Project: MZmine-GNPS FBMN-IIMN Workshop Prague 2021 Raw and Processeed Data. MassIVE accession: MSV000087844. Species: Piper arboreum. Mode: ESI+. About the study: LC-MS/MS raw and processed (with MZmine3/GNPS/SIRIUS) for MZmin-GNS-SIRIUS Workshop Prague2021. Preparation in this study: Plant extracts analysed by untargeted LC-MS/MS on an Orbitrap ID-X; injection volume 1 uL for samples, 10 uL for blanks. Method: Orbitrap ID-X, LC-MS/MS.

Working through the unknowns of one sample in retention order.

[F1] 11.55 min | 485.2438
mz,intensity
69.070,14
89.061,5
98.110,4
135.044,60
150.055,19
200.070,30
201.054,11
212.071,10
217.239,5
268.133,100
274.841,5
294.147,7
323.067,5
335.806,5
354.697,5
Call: Tentative formulas, best first: C30H33N2O4+ (score 0.54, explains 73%). Top candidate: [M+H]+ of C30H32N2O4. If C30H33N2O4+: assigned ions: 294.147 C19H20NO2+, 268.133 C17H18NO2+, 212.071 C13H10NO2+, 201.054 C12H9O3+, 200.070 C12H10NO2+, 150.055 C8H8NO2+, 135.044 C8H7O2+, 69.070 C5H9+.

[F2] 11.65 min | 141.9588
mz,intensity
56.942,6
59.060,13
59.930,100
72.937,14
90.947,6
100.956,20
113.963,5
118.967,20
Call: Likely inorganic or metal-containing ion. Confidence 0.80.

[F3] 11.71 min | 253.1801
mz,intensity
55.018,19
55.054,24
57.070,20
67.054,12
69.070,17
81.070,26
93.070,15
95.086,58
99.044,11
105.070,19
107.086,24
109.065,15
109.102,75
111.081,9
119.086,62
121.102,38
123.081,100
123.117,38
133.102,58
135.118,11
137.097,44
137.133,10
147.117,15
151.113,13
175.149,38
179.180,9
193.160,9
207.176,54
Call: Likely formula C15H24O3 ([M+H]+, ion C15H25O3+). Confidence 0.83.
Peak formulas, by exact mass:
- 133.102 C10H13+
- 123.117 C9H15+
- 123.081 C8H11O+
- 121.102 C9H13+
- 119.086 C9H11+
- 111.081 C7H11O+
- 109.102 C8H13+
- 109.065 C7H9O+
- 107.086 C8H11+
- 105.070 C8H9+
- 99.044 C5H7O2+
- 95.086 C7H11+
- 93.070 C7H9+
- 81.070 C6H9+
- 69.070 C5H9+
- 67.054 C5H7+
- 57.070 C4H9+
- 55.054 C4H7+
- 55.018 C3H3O+

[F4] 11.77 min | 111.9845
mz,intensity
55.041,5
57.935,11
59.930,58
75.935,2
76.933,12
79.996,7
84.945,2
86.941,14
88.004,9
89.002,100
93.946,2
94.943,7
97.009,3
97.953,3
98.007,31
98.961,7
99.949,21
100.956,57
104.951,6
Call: Likely inorganic or metal-containing ion. Confidence 0.80.

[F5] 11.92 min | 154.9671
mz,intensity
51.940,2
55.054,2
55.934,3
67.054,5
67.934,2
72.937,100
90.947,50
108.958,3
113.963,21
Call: Likely inorganic or metal-containing ion. Confidence 0.80.

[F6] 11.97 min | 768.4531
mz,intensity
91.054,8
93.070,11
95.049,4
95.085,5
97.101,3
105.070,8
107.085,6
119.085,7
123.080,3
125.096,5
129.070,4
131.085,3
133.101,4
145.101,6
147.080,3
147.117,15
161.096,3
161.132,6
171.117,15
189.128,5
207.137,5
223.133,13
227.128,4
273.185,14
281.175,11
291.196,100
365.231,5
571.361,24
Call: Likely formula C40H62O13 ([M+NH4]+, ion C40H66NO13+). Confidence 0.76.
Peak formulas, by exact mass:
- 571.361 C34H51O7+
- 365.231 C21H33O5+
- 291.196 C18H27O3+
- 281.175 C16H25O4+
- 273.185 C18H25O2+
- 223.133 C13H19O3+
- 207.137 C13H19O2+
- 189.128 C13H17O+
- 171.117 C13H15+
- 161.132 C12H17+
- 147.117 C11H15+
- 145.101 C11H13+
- 133.101 C10H13+
- 129.070 C10H9+
- 125.096 C8H13O+
- 119.085 C9H11+
- 107.085 C8H11+
- 105.070 C8H9+
- 95.085 C7H11+
- 95.049 C6H7O+
- 93.070 C7H9+
- 91.054 C7H7+

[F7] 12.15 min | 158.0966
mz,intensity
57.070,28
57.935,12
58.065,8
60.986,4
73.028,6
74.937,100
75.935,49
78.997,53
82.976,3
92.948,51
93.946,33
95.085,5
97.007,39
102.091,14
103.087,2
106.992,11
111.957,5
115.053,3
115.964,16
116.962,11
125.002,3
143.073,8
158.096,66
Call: Best ion formula, uncertain: C11H12N+. Possibly formed in the source. Some main peaks are unassigned, so the spectrum may be mixed.

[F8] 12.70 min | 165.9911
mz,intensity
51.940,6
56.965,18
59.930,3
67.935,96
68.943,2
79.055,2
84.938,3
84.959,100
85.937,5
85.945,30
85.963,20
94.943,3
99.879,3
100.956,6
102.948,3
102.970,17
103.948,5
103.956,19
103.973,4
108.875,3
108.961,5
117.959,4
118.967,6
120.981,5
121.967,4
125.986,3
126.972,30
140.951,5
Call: Likely inorganic or metal-containing ion. Confidence 0.80.

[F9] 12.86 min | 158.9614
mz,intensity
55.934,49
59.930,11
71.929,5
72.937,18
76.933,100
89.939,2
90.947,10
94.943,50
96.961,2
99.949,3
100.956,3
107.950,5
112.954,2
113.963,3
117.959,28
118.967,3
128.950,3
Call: Likely inorganic or metal-containing ion. Confidence 0.80.

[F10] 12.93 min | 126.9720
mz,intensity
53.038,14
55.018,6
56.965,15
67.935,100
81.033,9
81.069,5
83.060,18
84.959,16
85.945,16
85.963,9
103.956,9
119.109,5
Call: Likely inorganic or metal-containing ion. Confidence 0.80.

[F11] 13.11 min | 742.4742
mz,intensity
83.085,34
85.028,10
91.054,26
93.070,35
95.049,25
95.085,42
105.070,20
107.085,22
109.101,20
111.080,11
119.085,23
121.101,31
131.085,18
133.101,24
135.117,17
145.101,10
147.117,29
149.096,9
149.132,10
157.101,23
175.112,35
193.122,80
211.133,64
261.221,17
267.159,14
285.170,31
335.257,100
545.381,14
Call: Best ion formula, uncertain: C39H68NO12+. Confidence 0.59.
Peak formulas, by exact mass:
- 545.381 C33H53O6+
- 335.257 C21H35O3+
- 285.170 C15H25O5+
- 267.159 C15H23O4+
- 261.221 C18H29O+
- 211.133 C12H19O3+
- 193.122 C12H17O2+
- 175.112 C12H15O+
- 157.101 C12H13+
- 149.132 C11H17+
- 149.096 C10H13O+
- 147.117 C11H15+
- 145.101 C11H13+
- 135.117 C10H15+
- 133.101 C10H13+
- 131.085 C10H11+
- 121.101 C9H13+
- 119.085 C9H11+
- 111.080 C7H11O+
- 109.101 C8H13+
- 107.085 C8H11+
- 105.070 C8H9+
- 95.085 C7H11+
- 95.049 C6H7O+
- 93.070 C7H9+
- 91.054 C7H7+
- 85.028 C4H5O2+
- 83.085 C6H11+

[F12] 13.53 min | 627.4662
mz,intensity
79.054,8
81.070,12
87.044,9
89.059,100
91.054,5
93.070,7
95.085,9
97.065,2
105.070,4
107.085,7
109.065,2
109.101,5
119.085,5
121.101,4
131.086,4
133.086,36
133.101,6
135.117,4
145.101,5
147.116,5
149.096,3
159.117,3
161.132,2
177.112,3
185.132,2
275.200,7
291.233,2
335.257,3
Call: Best ion formula, uncertain: C32H67O11+. This ion alone may not settle the call. Confidence 0.80.
Peak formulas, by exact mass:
- 275.200 C18H27O2+
- 147.116 C11H15+
- 145.101 C11H13+
- 135.117 C10H15+
- 133.101 C10H13+
- 133.086 C6H13O3+
- 121.101 C9H13+
- 119.085 C9H11+
- 109.101 C8H13+
- 107.085 C8H11+
- 95.085 C7H11+
- 93.070 C7H9+
- 91.054 C7H7+
- 89.059 C4H9O2+
- 87.044 C4H7O2+
- 81.070 C6H9+
- 79.054 C6H7+

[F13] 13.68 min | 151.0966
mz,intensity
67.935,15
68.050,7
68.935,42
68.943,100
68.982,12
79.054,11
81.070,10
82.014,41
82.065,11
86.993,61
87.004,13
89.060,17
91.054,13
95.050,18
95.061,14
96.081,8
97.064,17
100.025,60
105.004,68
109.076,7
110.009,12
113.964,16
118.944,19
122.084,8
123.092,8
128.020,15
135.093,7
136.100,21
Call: Likely formula C6H14O4 ([M+H]+, ion C6H15O4+). Some main peaks are unassigned, so the spectrum may be mixed.

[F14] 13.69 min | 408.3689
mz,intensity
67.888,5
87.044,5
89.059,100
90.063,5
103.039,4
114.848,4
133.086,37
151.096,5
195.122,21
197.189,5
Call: [M+NH4]+ of C22H46O5; a weak lead is 2-[2-[2-(2-tetradecoxyethoxy)ethoxy]ethoxy]ethanol, CCCCCCCCCCCCCCOCCOCCOCCOCCO or something close to it. Class: Organooxygen compounds. Confidence 0.51.
Possible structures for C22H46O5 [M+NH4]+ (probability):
- 2-[2-[2-(2-tetradecoxyethoxy)ethoxy]ethoxy]ethanol, CCCCCCCCCCCCCCOCCOCCOCCOCCO 0.38
- none of these 0.62
Peak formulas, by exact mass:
- 197.189 C13H25O+
- 195.122 C8H19O5+
- 151.096 C6H15O4+
- 103.039 C4H7O3+
- 87.044 C4H7O2+

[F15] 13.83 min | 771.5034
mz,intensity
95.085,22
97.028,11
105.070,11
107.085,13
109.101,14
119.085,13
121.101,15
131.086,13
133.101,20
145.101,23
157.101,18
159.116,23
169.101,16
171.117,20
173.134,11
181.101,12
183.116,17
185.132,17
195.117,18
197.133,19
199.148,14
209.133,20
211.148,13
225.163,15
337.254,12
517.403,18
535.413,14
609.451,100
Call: Fragments with one fitting formula: 171.117 C13H15+, 169.101 C13H13+, 159.116 C12H15+, 157.101 C12H13+, 145.101 C11H13+, 133.101 C10H13+, 131.086 C10H11+, 121.101 C9H13+, 119.085 C9H11+, 109.101 C8H13+, 107.085 C8H11+, 105.070 C8H9+, 97.028 C5H5O2+, 95.085 C7H11+.

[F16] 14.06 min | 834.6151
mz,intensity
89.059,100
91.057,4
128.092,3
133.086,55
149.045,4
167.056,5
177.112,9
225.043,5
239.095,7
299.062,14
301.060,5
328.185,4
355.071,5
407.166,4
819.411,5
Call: [M+NH4]+ of C41H84O15; a weak lead is CCCCCCCCCCCCCOCCOCCOCCOCCOCCOCCOCCOCCOCCOCCOCCOCCOCCOCCO or something close to it. Confidence 0.64.
Possible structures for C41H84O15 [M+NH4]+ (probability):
- CCCCCCCCCCCCCOCCOCCOCCOCCOCCOCCOCCOCCOCCOCCOCCOCCOCCOCCO 0.64
- none of these 0.36
Peak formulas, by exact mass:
- 355.071 C8H19O15+
- 177.112 C8H17O4+
- 133.086 C6H13O3+
- 89.059 C4H9O2+

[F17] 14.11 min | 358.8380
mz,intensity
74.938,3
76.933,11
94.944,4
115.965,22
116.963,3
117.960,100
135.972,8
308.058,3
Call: Likely inorganic or metal-containing ion. Confidence 0.80.

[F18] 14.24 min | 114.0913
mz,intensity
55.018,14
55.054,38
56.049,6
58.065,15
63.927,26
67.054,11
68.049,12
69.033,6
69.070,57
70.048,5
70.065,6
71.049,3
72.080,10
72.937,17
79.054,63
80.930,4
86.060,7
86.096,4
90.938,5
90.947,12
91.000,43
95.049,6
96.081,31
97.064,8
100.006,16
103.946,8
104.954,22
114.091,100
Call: Likely formula C6H11NO ([M+H]+, ion C6H12NO+). Confidence 0.79.
Possible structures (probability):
- Caprolactam, OC1=NCCCCC1 as [M+H]+ 0.12
- Aminocaproic acid, NCCCCCC(=O)O as [M+H-H2O]+ 0.04
- Leucine, CC(C)CC(N)C(=O)O as [M+H-H2O]+ 0.04
- 3-iminohexan-2-one, CCCC(=N)C(C)=O as [M+H]+ 0.03
- none of these 0.77
Peak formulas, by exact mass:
- 114.091 precursor
- 97.064 C6H9O+
- 96.081 C6H10N+
- 86.096 C5H12N+
- 86.060 C4H8NO+
- 79.054 C6H7+
- 72.080 C4H10N+
- 71.049 C4H7O+
- 70.065 C4H8N+
- 69.070 C5H9+
- 69.033 C4H5O+
- 68.049 C4H6N+
- 67.054 C5H7+
- 58.065 C3H8N+
- 56.049 C3H6N+
- 55.054 C4H7+
- 55.018 C3H3O+

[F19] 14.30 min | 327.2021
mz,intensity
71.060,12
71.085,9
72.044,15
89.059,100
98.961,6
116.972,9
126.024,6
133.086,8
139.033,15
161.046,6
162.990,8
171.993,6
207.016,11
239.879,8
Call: [M+H]+ of C14H30O8, probably heptaethylene glycol, OCCOCCOCCOCCOCCOCCOCCO. Confidence 0.76.
Possible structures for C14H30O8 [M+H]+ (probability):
- heptaethylene glycol, OCCOCCOCCOCCOCCOCCOCCO 0.76
- none of these 0.24
Peak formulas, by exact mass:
- 133.086 C6H13O3+ (*CCOCCOCCO)
- 89.059 C4H9O2+ (*CCOCCO)
- 71.085 C5H11+
